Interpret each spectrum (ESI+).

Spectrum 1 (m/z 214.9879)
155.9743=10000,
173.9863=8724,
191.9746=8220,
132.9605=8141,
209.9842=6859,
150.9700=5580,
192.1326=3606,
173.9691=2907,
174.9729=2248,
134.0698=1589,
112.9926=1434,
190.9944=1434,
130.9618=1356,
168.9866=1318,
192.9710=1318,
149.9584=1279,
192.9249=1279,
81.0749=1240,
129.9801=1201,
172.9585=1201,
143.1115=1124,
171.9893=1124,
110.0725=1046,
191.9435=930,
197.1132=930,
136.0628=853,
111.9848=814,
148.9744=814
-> Reads as inorganic or metal-containing ion. Retention time: 42 s.

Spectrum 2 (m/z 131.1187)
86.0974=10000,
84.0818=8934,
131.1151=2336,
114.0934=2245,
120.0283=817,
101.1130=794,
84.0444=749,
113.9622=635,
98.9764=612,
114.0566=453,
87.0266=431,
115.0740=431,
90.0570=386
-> Precursor loses NH3 to 114.0934, CH3NO to 86.0974. Retention time: 21 s.

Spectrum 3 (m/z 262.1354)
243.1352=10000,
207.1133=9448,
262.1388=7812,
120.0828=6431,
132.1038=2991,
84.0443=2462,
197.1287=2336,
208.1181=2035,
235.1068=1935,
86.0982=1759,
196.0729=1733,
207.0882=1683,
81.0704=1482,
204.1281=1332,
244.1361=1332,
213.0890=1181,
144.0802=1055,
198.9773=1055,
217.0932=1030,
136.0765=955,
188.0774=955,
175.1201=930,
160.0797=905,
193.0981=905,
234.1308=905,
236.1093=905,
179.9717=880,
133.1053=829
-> Fragments with one fitting formula: 81.0704 C6H9+. Retention time: 101 s.

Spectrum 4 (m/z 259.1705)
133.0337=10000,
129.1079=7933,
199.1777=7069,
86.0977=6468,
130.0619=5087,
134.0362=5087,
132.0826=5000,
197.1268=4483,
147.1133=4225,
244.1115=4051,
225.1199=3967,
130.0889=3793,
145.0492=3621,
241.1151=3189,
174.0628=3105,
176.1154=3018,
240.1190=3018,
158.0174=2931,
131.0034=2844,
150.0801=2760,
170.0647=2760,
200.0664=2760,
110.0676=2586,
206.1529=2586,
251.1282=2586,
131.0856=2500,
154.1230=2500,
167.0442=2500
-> Fragments with one fitting formula: 131.0856 C10H11+. Retention time: 109 s.

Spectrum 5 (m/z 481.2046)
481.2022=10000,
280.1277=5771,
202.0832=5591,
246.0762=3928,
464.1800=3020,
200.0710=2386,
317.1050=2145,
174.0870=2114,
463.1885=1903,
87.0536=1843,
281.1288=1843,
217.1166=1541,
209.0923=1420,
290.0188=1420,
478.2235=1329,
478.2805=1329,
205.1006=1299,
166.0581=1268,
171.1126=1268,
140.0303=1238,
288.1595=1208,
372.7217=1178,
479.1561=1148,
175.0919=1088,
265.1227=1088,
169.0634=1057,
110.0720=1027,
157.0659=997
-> Precursor loses NH3 to 464.1800. Retention time: 114 s.

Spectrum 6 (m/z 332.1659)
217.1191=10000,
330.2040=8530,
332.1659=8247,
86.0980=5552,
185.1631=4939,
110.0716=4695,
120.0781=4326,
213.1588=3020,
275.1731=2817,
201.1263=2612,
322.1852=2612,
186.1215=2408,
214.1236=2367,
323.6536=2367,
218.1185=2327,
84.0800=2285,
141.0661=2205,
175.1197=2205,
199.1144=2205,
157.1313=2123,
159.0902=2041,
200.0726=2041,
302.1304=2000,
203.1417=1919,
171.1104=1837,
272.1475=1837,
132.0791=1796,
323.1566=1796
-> Fragments with one fitting formula: 141.0661 C6H9N2O2+, 110.0716 C5H8N3+. Commonly read as 110.0716 (histidine immonium), though other structures fit. Retention time: 114 s.

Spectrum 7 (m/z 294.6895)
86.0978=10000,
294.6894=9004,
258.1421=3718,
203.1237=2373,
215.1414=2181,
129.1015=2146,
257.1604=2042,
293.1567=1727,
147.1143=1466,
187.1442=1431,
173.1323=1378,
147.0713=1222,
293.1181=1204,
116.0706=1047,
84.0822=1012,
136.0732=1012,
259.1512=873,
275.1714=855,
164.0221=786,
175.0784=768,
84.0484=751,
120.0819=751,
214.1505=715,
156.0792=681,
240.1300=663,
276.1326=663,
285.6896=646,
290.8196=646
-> Unassigned. Retention time: 111 s.

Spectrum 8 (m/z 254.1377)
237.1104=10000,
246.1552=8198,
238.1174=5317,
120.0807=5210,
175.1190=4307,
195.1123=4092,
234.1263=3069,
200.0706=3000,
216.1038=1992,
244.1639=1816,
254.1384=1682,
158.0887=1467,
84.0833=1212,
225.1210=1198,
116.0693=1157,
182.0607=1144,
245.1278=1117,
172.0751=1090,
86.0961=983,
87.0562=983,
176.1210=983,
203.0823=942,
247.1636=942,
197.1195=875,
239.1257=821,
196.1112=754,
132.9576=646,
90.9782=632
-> Best ion formula, uncertain: C13H20NO4+. A better scan would help confirm this. Much of the strong signal is not assigned to this ion. Retention time: 105 s.

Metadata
Species: Mus musculus
Mass spectrometer: maXis
Health: NASH, obesity, HCC
Time: 11 months
Genotype: wild type
Material: feces
Method: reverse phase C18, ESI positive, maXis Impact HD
Extract: ethanol-water (9:1)
Treatment: high-fat diet
Antibiotics: none
Strain: C57Bl/6
Dataset: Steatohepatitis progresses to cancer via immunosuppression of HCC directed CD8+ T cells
